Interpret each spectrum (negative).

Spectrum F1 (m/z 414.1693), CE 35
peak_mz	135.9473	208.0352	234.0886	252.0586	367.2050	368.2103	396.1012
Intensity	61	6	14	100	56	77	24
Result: Best ion formula, uncertain: C16H29O12-. The selected precursor is its M+1 isotope peak. The spectrum may be mixed. RT = 2054 s

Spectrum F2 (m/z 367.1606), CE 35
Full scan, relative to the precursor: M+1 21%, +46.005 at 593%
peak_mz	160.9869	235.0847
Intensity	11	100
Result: Best ion formula, uncertain: C15H27O10-. A better scan would help confirm this. Some main peaks are unassigned, so the spectrum may be mixed. RT = 2044 s

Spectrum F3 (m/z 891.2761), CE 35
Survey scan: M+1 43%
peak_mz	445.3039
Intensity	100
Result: Best ion formula, uncertain: C38H51O24-. A better scan would help confirm this. Some main peaks are unassigned, so the spectrum may be mixed. RT = 2055 s

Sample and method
Listed for the study as a whole: Petroselinum crispum, blank sample
Instrument: LTQ-FT (Thermo Fisher Scientific)
Sample metadata: cultivar: Paramount; organism: Petroselinum crispum; tissue: root; treatment: cultivation shelf grown, 34S labeled
Data set: LC-MS analysis of parsley
Accession: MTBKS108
